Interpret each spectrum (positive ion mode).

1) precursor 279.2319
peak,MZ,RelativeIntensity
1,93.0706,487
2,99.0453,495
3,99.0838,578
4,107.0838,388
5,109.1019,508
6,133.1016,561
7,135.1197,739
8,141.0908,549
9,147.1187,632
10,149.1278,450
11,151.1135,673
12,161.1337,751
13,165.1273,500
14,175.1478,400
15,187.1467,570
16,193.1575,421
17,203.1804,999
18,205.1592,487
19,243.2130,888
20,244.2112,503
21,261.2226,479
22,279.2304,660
Composition C18H31O2+; not identified further. Retention 5.8 min.

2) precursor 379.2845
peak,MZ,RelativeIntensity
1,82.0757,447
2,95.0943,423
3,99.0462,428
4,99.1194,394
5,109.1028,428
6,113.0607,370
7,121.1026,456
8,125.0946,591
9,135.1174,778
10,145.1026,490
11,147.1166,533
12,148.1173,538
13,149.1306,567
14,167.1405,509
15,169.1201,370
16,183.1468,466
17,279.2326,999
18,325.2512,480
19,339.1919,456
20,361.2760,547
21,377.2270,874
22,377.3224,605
Best ion formula, uncertain: C23H39O4+. Much of the strong signal is not assigned to this ion. Retention 5.8 min.

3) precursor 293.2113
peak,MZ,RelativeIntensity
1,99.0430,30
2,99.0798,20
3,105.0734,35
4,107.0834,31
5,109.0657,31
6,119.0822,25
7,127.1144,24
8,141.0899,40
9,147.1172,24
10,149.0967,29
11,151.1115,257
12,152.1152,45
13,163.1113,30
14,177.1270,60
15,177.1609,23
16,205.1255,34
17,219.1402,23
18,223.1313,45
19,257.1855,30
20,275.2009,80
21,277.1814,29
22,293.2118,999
Best ion formula, uncertain: C18H29O3+. Retention 5.9 min.
Peak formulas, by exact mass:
293.2118: precursor
277.1814: C17H25O3+ (loss of CH4)
275.2009: C18H27O2+ (loss of H2O)
223.1313: C13H19O3+ (loss of C5H10)
177.1270: C12H17O+ (loss of C6H12O2)
163.1113: C11H15O+ (loss of C7H14O2)
151.1115: C10H15O+ (loss of C8H14O2)
149.0967: C10H13O+ (loss of C8H16O2)
147.1172: C11H15+ (loss of C7H14O3)
141.0899: C8H13O2+ (loss of C10H16O)
109.0657: C7H9O+ (loss of C11H20O2)
99.0798: C6H11O+ (loss of C12H18O2)
99.0430: C5H7O2+ (loss of C13H22O)
Ranked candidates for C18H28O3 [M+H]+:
0.08 Mueggelone, CCC=CCC1OC1C=CC1CCCCCCCC(=O)O1
0.07 12,13(S)-EOTrE, CCC=CCC1OC1=CC=CCCCCCCCC(=O)O
0.85 something else

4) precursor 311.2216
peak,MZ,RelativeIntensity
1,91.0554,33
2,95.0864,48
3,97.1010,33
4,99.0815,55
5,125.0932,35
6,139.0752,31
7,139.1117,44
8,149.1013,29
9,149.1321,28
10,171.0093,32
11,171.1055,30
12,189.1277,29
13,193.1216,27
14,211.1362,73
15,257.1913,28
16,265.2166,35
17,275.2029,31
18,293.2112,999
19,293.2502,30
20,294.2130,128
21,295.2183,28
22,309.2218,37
Tentatively the lipid FA 18:3;O2 (C18H30O4, [M+H]+). Retention 6.0 min.
Peak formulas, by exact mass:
293.2112: C18H29O3+ (loss of H2O)
139.1117: C9H15O+ (loss of C9H16O3)
99.0815: C6H11O+
95.0864: C7H11+

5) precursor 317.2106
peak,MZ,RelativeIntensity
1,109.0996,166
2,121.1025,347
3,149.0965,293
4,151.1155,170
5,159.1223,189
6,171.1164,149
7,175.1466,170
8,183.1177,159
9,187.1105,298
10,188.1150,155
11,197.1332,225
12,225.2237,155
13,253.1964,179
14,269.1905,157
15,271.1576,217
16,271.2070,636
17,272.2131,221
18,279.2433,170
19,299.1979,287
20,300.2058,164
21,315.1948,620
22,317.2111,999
Composition C20H29O3+; not identified further. Retention 6.0 min.

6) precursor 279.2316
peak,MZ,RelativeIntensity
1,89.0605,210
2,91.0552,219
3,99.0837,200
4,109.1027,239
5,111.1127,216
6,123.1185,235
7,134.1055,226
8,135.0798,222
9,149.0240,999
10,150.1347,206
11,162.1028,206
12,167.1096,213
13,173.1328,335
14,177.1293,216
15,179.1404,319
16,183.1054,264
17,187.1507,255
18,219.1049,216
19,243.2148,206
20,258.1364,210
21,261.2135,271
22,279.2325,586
Best ion formula, uncertain: C18H31O2+. A better scan would help confirm this. Much of the strong signal is not assigned to this ion. Retention 6.0 min.

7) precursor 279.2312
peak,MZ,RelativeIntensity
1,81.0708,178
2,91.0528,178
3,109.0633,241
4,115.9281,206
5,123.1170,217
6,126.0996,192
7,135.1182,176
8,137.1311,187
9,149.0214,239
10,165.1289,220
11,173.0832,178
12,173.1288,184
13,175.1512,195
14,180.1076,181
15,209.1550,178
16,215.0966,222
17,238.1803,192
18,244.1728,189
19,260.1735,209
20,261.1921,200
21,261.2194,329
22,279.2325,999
Best ion formula, uncertain: C18H31O2+. Much of the strong signal is not assigned to this ion. Retention 6.1 min.

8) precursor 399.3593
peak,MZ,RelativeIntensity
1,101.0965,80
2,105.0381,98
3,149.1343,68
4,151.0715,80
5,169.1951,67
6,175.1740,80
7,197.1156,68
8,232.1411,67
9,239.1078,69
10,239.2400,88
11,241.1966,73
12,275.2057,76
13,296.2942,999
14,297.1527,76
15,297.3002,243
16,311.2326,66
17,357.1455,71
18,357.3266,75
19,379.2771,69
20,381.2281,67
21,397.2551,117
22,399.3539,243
Best ion formula, uncertain: C23H47N2O3+. Retention 6.1 min.
Peak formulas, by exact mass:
399.3539: precursor
296.2942: C19H38NO+ (loss of C4H9NO2)
197.1156: C11H17O3+
169.1951: C12H25+
101.0965: C6H13O+
Ranked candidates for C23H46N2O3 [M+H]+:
0.50 pendecamaine, CCCCCCCCCCCCCCCC(=O)NCCC[N+](C)(C)CC(=O)[O-]
0.50 something else

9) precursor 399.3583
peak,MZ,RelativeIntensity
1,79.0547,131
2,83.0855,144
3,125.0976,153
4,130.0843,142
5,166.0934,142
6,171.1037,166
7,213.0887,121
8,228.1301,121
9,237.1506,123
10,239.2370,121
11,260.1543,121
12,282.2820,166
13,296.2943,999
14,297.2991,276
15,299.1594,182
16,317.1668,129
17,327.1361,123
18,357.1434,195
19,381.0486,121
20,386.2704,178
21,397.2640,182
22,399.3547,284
Best ion formula, uncertain: C23H47N2O3+. Retention 6.1 min.

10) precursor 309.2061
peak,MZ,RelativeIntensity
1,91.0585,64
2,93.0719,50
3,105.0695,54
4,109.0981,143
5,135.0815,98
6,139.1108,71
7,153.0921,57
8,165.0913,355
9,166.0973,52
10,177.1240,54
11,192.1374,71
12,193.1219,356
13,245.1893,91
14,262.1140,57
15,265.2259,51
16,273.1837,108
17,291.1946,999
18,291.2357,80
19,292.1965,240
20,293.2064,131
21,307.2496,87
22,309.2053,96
Tentatively the lipid FA 18:4;O2 (C18H28O4, [M+H]+). Retention 6.1 min.
Peak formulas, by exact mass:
309.2053: precursor
291.1946: C18H27O3+ (loss of H2O)
273.1837: C18H25O2+ (loss of 2 H2O)
245.1893: C17H25O+ (loss of CH2O2 + H2O)
193.1219: C12H17O2+ (loss of C6H12O2)
165.0913: C10H13O2+ (loss of C8H16O2)
153.0921: C9H13O2+ (loss of C9H16O2)
139.1108: C9H15O+ (loss of C9H14O3)
135.0815: C9H11O+ (loss of C9H18O3)
105.0695: C8H9+

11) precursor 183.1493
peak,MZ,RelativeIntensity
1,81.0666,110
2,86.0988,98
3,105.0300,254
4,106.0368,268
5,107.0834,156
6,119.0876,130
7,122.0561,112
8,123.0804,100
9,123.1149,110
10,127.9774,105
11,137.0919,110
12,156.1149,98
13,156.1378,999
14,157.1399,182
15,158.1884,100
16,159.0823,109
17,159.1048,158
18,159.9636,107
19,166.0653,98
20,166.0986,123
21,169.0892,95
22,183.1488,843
Best ion formula, uncertain: C10H19N2O+. This spectrum alone may not be enough to confirm it. Retention 6.1 min.

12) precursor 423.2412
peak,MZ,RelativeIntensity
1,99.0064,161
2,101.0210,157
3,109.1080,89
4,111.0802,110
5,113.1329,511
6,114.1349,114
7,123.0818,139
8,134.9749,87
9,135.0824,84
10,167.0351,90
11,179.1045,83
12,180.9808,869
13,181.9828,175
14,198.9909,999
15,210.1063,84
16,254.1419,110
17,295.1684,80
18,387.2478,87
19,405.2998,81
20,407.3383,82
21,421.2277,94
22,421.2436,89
[M+H]+ of C20H38O7S; best candidate, uncertain: Docusate, CCCCC(CC)COC(=O)CC(C(=O)OCC(CC)CCCC)S(=O)(=O)O. Class: Fatty Acyls. Retention 6.4 min.
Peak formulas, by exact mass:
198.9909: C4H7O7S+
180.9808: C4H5O6S+
167.0351: C8H7O4+
135.0824: C6H15OS+
134.9749: C3H3O4S+
113.1329: C8H17+
111.0802: C7H11O+
99.0064: C4H3O3+
Ranked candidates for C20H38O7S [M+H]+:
0.56 Docusate, CCCCC(CC)COC(=O)CC(C(=O)OCC(CC)CCCC)S(=O)(=O)O
0.09 1,4-dioctoxy-1,4-dioxobutane-2-sulfonic acid, CCCCCCCCOC(=O)CC(C(=O)OCCCCCCCC)S(=O)(=O)O
0.35 something else

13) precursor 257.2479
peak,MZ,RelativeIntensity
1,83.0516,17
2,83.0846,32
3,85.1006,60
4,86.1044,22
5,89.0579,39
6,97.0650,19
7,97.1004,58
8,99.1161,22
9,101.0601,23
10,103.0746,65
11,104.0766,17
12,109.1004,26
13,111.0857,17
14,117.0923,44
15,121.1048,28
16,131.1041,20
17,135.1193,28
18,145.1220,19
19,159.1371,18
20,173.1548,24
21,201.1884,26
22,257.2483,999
Composition C16H33O2+; not identified further. Retention 7.9 min.

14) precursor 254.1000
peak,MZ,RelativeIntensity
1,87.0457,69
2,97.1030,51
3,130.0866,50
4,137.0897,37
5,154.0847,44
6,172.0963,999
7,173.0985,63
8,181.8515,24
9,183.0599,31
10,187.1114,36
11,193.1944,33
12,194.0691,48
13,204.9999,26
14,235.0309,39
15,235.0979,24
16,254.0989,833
Likely formula C10H17NO5 ([M+Na]+, ion C10H17NNaO5+). Class: Carboxylic acids and derivatives. A better scan would help confirm this. Retention 8.6 min.
Peak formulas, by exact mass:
254.0989: precursor
172.0963: C8H14NO3+ (loss of C2H3NaO2)
154.0847: C6H13NNaO2+ (loss of C4H4O3)
130.0866: C6H12NO2+ (loss of C4H5NaO3)
Ranked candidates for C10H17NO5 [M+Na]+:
0.34 2-[acetyl(2-acetyloxyethyl)amino]ethyl acetate, CC(=O)OCCN(CCOC(C)=O)C(C)=O
0.03 (2-acetamido-3-acetyloxybutyl) acetate, CC(=O)NC(COC(C)=O)C(C)OC(C)=O
0.63 something else

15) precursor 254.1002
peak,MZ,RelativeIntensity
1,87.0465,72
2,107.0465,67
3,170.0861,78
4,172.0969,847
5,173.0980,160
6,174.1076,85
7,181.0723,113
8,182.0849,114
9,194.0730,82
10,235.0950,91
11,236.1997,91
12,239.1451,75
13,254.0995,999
Likely formula C10H17NO5 ([M+Na]+, ion C10H17NNaO5+). Class: Carboxylic acids and derivatives. A better scan would help confirm this. Retention 8.7 min.
Peak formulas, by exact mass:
254.0995: precursor
172.0969: C8H14NO3+ (loss of C2H3NaO2)
107.0465: C5H8NaO+ (loss of C5H9NO4)
Ranked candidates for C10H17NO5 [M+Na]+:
0.34 2-[acetyl(2-acetyloxyethyl)amino]ethyl acetate, CC(=O)OCCN(CCOC(C)=O)C(C)=O
0.03 (2-acetamido-3-acetyloxybutyl) acetate, CC(=O)NC(COC(C)=O)C(C)OC(C)=O
0.63 something else

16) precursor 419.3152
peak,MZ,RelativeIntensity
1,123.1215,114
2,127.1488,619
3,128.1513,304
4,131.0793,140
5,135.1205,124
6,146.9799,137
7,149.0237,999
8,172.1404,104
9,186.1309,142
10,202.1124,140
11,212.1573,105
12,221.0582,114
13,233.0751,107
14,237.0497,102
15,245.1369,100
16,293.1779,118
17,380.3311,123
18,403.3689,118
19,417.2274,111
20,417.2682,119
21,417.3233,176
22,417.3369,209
Best ion formula, uncertain: C26H43O4+. Retention 9.1 min.

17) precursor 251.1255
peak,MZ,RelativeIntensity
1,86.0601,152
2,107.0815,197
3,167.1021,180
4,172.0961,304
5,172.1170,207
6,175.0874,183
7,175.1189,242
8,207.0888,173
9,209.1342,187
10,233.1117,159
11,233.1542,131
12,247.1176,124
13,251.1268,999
Best ion formula, uncertain: C12H20NaO4+. This spectrum alone may not be enough to confirm it. Much of the strong signal is not assigned to this ion. Retention 9.5 min.

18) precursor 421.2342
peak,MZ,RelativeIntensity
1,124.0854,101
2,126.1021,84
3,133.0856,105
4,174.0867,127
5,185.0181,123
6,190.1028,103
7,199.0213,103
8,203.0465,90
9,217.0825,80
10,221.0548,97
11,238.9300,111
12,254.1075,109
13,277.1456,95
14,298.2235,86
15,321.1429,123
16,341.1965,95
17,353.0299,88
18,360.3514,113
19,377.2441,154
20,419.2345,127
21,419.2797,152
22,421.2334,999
[M+Na]+ of C18H39O7P; best candidate, uncertain: Tri(butoxyethyl)phosphate, CCCCOCCOP(=O)(OCCOCCCC)OCCOCCCC. Retention 9.7 min.

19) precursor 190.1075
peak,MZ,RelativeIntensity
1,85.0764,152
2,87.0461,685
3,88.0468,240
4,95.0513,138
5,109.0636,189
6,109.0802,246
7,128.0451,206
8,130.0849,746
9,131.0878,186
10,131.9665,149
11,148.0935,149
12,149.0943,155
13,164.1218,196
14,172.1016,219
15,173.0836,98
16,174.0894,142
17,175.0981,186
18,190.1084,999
Best ion formula, uncertain: C8H16NO4+. Retention 9.7 min.

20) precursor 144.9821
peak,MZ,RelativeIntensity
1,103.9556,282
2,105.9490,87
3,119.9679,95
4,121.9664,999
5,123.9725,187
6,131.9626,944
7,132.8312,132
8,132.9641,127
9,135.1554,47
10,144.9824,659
Likely chromium adduct ion: CrC2H7NO3+. Retention 9.7 min.

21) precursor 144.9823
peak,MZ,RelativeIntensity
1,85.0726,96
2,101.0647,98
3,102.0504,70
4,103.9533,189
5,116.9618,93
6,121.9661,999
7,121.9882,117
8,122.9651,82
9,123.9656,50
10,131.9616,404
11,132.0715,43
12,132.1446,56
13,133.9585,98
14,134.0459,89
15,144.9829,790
Likely chromium adduct ion: CrC2H7NO3+. A better scan would help confirm this. Retention 9.7 min.

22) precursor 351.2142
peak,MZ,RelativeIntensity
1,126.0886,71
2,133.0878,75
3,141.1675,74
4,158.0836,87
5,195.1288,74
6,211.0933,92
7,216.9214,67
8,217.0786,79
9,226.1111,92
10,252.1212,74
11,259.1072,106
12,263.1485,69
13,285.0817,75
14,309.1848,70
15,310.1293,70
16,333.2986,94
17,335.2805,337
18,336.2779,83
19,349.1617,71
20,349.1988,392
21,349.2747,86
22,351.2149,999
Best ion formula, uncertain: C18H32NaO5+. This spectrum alone may not be enough to confirm it. Retention 9.8 min.

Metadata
Source given for the study: environmental samples
Mass spectrometer: maXis
This injection: material: house surface swab; setting: houses along an urbanization gradient, Amazon
Data set: Amazon urbanization - housing analysis
